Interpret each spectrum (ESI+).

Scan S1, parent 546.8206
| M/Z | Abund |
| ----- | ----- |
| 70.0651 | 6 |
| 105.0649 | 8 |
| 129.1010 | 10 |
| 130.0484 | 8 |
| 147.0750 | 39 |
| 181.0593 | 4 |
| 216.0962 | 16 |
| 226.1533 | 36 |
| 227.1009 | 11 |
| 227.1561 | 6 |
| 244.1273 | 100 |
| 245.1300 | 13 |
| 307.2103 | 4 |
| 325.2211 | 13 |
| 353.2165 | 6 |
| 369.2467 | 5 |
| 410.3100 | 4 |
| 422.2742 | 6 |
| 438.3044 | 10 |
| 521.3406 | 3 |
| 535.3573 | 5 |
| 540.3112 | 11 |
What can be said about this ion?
Low-mass fragments fit 147.0750 C5H11N2O3+, 105.0649 C3H9N2O2+, 70.0651 C4H8N+. Formula: undetermined. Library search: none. Elutes at 3.6 min.

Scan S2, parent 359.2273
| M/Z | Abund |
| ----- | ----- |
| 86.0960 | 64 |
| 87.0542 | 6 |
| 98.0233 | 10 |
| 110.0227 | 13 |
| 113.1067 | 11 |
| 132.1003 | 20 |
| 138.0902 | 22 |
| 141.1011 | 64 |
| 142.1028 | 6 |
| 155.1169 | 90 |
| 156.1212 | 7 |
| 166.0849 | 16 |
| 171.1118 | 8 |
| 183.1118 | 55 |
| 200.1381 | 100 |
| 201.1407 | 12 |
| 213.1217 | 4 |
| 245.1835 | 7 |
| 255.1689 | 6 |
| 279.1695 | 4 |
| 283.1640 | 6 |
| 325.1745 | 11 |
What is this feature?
C16H31N4O5+; most likely C16H30N4O5 as [M+H]+. No structure assigned. Likely class: Polypeptides. Confidence 1.00. Elutes at 3.5 min.
Structure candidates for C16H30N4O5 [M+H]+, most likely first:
  Asn-Leu-Leu, CC(C)CC(NC(=O)C(CC(C)C)NC(=O)C(N)CC(N)=O)C(=O)O (0.30)
  none of these (0.70)

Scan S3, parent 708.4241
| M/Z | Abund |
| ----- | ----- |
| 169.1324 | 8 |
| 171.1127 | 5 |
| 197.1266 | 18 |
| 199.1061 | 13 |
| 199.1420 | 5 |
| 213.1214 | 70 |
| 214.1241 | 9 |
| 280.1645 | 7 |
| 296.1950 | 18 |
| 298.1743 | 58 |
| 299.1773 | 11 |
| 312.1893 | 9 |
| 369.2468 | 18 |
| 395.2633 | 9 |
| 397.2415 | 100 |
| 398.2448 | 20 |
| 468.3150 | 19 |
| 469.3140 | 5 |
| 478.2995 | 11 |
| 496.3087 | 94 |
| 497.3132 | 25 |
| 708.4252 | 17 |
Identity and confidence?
Main product ions: 298.1743 C14H24N3O4+, 296.1950 C15H26N3O3+. Likely CC(C)C(NC(=O)C(NC(=O)C1CCCN1C(=O)C(N)C(C)O)C(C)C)C(=O)NC(C(=O)N1CCCC1C(=O)N1CCCC1C(=O)O)C(C)C or a close isomer (C34H57N7O9, [M+H]+). Likely class: Polypeptides. Confidence 0.79. Elutes at 3.7 min.
Structure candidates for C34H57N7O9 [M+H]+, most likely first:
  CC(C)C(NC(=O)C(NC(=O)C1CCCN1C(=O)C(N)C(C)O)C(C)C)C(=O)NC(C(=O)N1CCCC1C(=O)N1CCCC1C(=O)O)C(C)C (0.79)
  none of these (0.21)

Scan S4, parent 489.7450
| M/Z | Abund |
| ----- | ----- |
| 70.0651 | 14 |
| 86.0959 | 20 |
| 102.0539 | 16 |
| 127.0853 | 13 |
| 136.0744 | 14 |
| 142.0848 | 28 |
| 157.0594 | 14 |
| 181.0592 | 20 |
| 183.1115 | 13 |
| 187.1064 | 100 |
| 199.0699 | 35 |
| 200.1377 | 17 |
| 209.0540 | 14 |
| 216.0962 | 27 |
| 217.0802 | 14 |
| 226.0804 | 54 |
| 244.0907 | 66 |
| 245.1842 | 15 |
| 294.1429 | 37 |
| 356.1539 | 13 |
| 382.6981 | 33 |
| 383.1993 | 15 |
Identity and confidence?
Low-mass fragments fit 102.0539 C4H8NO2+, 86.0959 C5H12N+, 70.0651 C4H8N+. Commonly read as 86.0959 (leucine or isoleucine immonium), though other structures fit. Formula: undetermined. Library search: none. Elutes at 3.6 min.

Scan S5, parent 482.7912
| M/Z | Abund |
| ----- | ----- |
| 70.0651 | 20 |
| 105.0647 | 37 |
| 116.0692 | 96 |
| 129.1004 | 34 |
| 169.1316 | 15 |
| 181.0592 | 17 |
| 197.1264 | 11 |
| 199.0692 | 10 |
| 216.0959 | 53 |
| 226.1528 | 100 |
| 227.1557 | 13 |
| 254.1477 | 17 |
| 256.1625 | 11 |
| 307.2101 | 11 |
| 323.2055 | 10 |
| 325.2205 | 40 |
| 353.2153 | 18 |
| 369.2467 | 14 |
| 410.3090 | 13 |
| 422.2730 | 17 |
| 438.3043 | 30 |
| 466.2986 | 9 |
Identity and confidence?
Low-mass fragments fit 116.0692 C5H10NO2+, 105.0647 C3H9N2O2+, 70.0651 C4H8N+. Commonly read as 70.0651 (proline immonium), though other structures fit. Formula: undetermined. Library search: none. Elutes at 3.8 min.

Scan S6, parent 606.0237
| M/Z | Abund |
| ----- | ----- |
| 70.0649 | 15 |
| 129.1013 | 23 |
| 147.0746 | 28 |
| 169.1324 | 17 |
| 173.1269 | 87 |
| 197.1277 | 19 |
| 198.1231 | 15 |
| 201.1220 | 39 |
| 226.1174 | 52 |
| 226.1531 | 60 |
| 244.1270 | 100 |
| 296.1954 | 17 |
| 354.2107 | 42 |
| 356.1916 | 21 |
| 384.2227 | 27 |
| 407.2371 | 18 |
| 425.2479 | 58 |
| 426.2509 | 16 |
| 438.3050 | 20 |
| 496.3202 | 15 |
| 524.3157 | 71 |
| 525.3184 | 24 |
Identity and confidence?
Low-mass fragments fit 70.0649 C4H8N+. Commonly read as 70.0649 (proline immonium), though other structures fit. Formula: undetermined. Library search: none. Elutes at 3.7 min.

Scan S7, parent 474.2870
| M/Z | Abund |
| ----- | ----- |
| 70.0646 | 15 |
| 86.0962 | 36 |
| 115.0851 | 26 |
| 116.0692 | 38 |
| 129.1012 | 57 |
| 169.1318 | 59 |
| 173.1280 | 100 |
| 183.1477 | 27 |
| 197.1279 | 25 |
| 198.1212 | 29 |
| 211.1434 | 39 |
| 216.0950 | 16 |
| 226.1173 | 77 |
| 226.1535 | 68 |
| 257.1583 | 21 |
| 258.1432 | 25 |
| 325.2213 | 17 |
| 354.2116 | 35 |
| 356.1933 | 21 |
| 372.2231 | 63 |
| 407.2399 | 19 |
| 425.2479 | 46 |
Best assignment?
Low-mass fragments fit 116.0692 C5H10NO2+, 115.0851 C5H11N2O+, 86.0962 C5H12N+, 70.0646 C4H8N+. Commonly read as 86.0962 (leucine or isoleucine immonium), 70.0646 (proline immonium), though other structures fit. Formula: undetermined. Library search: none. Elutes at 3.6 min.

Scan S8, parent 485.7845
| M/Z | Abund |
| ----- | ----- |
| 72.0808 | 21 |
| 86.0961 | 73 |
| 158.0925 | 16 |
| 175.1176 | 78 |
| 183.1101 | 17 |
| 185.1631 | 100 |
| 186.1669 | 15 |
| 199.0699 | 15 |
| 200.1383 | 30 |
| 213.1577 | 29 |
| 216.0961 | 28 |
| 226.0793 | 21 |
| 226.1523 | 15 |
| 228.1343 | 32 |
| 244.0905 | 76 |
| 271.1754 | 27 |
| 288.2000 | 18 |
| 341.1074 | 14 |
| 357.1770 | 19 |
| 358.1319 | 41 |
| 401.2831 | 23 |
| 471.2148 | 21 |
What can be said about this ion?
Low-mass fragments fit 86.0961 C5H12N+, 72.0808 C4H10N+. Commonly read as 86.0961 (leucine or isoleucine immonium), though other structures fit. Formula: undetermined. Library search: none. Elutes at 3.7 min.

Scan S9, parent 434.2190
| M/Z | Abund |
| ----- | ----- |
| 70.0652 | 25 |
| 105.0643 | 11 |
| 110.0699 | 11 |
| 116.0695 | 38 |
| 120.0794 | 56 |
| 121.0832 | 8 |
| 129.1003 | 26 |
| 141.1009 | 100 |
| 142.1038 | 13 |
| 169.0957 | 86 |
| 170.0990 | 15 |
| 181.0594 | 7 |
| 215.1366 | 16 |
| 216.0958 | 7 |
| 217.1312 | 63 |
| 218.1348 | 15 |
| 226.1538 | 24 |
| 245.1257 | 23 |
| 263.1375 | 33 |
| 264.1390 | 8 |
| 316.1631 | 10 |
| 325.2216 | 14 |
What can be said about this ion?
Low-mass fragments fit 116.0695 C5H10NO2+, 70.0652 C4H8N+. Commonly read as 70.0652 (proline immonium), though other structures fit. Formula: undetermined. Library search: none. Elutes at 3.6 min.

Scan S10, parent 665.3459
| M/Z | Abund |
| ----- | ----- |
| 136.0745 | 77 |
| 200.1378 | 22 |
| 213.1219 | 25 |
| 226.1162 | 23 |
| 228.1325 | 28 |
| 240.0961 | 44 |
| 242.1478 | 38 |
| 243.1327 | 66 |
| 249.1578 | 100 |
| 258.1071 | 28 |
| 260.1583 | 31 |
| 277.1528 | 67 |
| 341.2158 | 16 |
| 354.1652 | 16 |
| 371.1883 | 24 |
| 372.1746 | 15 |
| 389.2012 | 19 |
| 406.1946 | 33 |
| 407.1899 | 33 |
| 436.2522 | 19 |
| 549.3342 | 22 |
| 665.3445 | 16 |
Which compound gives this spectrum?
Peaks explained: 277.1528 C15H21N2O3+, 243.1327 C11H19N2O4+, 240.0961 C10H14N3O4+, 136.0745 C8H10NO+. C31H49N6O10+; most likely C31H48N6O10 as [M+H]+. No structure assigned. Confidence 0.84. Elutes at 3.8 min.

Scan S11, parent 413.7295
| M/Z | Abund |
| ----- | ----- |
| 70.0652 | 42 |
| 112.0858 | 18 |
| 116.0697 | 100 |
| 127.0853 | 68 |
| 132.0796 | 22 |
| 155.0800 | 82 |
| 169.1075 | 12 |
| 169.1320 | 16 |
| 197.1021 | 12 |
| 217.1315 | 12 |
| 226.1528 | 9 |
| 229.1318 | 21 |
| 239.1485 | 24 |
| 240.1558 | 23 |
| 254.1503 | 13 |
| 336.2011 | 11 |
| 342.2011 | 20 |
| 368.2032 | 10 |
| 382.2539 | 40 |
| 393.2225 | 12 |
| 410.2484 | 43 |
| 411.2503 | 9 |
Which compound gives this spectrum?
Low-mass fragments fit 116.0697 C5H10NO2+, 70.0652 C4H8N+. Commonly read as 70.0652 (proline immonium), though other structures fit. Formula: undetermined. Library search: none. Elutes at 3.6 min.

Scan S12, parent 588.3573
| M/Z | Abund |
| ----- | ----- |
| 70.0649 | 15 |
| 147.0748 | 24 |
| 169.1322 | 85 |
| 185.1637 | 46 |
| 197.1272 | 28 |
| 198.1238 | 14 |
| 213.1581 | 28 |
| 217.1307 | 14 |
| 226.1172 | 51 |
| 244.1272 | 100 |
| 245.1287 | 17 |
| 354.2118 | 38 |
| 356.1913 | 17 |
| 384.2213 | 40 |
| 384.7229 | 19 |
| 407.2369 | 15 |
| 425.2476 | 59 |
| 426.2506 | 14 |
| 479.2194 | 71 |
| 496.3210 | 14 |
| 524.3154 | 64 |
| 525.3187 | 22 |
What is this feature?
Low-mass fragments fit 147.0748 C5H11N2O3+, 70.0649 C4H8N+. Formula: undetermined. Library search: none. Elutes at 3.6 min.

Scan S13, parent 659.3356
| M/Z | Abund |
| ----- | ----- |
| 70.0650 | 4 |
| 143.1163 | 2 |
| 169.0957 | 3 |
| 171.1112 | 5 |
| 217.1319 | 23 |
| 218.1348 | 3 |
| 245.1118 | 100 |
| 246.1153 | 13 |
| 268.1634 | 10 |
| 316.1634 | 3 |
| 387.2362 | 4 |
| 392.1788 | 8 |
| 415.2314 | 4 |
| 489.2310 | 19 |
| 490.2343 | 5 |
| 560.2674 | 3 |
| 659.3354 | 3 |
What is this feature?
Assigned ions: 245.1118 C10H17N2O5+, 217.1319 C13H17N2O+. Likely CC(NC(=O)C(N)C(C)C)C(=O)N1CCCC1C(=O)NC(Cc1ccccc1)C(=O)N1CCCC1C(=O)NC(CCC(=O)O)C(=O)O or a close isomer (C32H46N6O9, [M+H]+). Likely class: Carboxylic acids and derivatives. Confidence 0.80. Elutes at 3.7 min.
Structure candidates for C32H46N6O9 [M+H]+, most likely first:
  CC(NC(=O)C(N)C(C)C)C(=O)N1CCCC1C(=O)NC(Cc1ccccc1)C(=O)N1CCCC1C(=O)NC(CCC(=O)O)C(=O)O (0.80)
  none of these (0.20)

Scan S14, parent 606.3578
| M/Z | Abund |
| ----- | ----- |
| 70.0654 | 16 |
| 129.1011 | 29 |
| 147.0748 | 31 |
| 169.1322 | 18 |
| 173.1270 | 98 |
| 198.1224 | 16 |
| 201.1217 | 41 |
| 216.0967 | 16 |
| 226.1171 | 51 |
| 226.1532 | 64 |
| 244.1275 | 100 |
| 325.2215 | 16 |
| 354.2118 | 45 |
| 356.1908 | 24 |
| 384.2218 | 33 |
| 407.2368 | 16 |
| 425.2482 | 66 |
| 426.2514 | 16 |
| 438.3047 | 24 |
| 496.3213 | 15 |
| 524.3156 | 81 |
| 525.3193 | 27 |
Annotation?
Low-mass fragments fit 147.0748 C5H11N2O3+, 70.0654 C4H8N+. Commonly read as 70.0654 (proline immonium), though other structures fit. Formula: undetermined. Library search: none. Elutes at 3.7 min.

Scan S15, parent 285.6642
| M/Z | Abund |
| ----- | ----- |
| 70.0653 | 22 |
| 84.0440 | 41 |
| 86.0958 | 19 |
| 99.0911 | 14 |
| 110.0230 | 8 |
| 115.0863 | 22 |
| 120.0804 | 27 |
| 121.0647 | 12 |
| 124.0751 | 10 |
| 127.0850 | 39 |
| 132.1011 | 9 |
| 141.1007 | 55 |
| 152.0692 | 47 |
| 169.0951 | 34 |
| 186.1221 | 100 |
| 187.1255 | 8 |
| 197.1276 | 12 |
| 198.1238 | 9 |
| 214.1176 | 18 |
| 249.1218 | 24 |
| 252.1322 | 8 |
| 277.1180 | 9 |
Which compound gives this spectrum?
Low-mass fragments fit 84.0440 C4H6NO+, 70.0653 C4H8N+. Commonly read as 84.0440 (glutamate or glutamine fragment), 70.0653 (proline immonium), though other structures fit. Formula: undetermined. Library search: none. Elutes at 3.6 min.

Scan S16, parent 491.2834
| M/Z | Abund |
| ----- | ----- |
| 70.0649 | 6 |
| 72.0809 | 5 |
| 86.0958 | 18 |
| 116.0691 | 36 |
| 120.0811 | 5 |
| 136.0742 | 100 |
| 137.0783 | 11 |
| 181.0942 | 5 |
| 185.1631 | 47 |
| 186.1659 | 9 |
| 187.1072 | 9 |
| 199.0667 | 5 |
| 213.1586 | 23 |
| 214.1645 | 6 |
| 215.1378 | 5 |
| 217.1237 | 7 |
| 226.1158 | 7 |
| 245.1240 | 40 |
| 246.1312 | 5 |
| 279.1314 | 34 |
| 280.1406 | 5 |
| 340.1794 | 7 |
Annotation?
C25H39N4O6+; most likely C25H38N4O6 as [M+H]+. No structure assigned. This scan alone may not settle the call. Confidence 0.80. Elutes at 3.7 min.
Structure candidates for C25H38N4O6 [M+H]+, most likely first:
  CCC(C)C(N)C(=O)N1CCCC1C(=O)NC(Cc1ccc(O)cc1)C(=O)NC(C(=O)O)C(C)C (in silico) (0.08)
  CC(C)CC(N)C(=O)N1CCCC1C(=O)NC(Cc1ccc(O)cc1)C(=O)NC(C(=O)O)C(C)C (in silico) (0.06)
  none of these (0.86)

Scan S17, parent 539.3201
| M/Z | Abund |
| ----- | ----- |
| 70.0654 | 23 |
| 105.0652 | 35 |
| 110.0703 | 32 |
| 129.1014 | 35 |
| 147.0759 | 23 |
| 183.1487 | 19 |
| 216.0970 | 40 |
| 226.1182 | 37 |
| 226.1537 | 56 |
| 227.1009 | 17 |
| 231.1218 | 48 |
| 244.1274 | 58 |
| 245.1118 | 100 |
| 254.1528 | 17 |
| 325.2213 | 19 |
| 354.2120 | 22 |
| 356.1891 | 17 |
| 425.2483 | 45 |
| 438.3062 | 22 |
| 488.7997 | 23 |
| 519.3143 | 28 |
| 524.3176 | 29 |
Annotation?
C30H43N4O5+; most likely C30H42N4O5 as [M+H]+. No structure assigned. This scan alone may not settle the call. Confidence 0.89. Elutes at 3.5 min.
Structure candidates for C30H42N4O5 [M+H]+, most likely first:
  COc1ccc(C=CC(=O)N2CCCCNCCCNC(c3ccc(O)cc3)CC(=O)NCCC2)cc1OC (in silico) (0.11)
  none of these (0.89)

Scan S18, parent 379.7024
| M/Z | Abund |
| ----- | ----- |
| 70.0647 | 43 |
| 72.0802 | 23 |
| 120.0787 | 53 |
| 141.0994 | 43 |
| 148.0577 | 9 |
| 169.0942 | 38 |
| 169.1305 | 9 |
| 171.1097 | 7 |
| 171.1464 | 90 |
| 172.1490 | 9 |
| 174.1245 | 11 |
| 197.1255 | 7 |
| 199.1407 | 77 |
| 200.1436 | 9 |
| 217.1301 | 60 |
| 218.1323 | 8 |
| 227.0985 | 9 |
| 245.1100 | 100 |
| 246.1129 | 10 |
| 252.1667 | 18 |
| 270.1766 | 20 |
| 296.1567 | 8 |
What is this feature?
Low-mass fragments fit 72.0802 C4H10N+, 70.0647 C4H8N+. Commonly read as 70.0647 (proline immonium), though other structures fit. Formula: undetermined. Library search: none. Elutes at 3.9 min.

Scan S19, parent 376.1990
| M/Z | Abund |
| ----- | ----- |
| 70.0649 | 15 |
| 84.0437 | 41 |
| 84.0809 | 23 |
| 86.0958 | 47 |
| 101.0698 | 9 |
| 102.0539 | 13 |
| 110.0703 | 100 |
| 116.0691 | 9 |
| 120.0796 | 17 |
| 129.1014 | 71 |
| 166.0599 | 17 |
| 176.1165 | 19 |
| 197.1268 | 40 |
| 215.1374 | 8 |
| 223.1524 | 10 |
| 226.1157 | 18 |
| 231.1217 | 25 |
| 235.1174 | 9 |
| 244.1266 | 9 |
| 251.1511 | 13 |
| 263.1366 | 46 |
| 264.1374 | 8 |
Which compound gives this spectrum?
Low-mass fragments fit 110.0703 C5H8N3+, 86.0958 C5H12N+, 84.0809 C5H10N+, 84.0437 C4H6NO+, 70.0649 C4H8N+. Commonly read as 110.0703 (histidine immonium), 86.0958 (leucine or isoleucine immonium), 84.0809 (lysine or pipecolate immonium), though other structures fit. Formula: undetermined. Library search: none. Elutes at 3.7 min.

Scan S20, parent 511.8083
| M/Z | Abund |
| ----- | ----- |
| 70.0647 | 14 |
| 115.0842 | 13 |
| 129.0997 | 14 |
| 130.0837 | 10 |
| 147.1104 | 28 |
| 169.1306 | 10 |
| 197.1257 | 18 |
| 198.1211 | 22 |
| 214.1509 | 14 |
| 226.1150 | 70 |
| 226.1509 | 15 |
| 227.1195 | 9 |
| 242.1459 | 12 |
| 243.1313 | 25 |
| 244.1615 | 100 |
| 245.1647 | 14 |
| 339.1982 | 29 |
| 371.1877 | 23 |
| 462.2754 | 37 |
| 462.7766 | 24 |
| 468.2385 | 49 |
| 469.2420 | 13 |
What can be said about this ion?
Low-mass fragments fit 70.0647 C4H8N+. Formula: undetermined. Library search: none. Elutes at 3.9 min.

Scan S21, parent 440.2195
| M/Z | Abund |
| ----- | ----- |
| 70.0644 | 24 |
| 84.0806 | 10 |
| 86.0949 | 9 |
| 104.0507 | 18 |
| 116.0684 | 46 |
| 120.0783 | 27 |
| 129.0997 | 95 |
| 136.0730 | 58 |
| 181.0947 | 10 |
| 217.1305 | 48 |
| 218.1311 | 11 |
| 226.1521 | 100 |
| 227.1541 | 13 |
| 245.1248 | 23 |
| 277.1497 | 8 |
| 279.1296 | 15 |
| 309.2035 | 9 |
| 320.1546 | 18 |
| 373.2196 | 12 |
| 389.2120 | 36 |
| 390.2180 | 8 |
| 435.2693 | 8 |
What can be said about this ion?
Low-mass fragments fit 84.0806 C5H10N+, 70.0644 C4H8N+. Commonly read as 70.0644 (proline immonium), though other structures fit. Formula: undetermined. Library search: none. Elutes at 3.9 min.

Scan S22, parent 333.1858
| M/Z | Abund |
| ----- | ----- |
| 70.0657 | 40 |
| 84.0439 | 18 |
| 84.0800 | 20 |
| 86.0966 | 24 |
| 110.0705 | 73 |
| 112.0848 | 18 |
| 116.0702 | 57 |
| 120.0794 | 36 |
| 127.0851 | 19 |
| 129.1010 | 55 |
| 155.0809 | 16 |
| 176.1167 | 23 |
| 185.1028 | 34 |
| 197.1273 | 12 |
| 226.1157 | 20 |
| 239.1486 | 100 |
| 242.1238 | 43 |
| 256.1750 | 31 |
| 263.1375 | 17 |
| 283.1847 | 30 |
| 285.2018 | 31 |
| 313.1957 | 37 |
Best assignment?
Precursor loses C3H9NO2 to 242.1238. Low-mass fragments fit 116.0702 C5H10NO2+, 86.0966 C5H12N+, 84.0800 C5H10N+, 84.0439 C4H6NO+, 70.0657 C4H8N+. Commonly read as 86.0966 (leucine or isoleucine immonium), 84.0800 (lysine or pipecolate immonium), 84.0439 (glutamate or glutamine fragment), though other structures fit. Formula: undetermined. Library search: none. Elutes at 3.5 min.

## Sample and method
Source given for the study: food metagenome
Instrument: maXis
Study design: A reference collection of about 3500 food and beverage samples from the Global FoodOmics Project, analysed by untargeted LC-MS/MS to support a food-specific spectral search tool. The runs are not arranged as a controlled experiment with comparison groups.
Material: food and beverage
Method: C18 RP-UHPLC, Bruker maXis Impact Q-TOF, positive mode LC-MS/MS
Extract: ethanol
Dataset: Global Foodomics dataset 3500
Tags: food
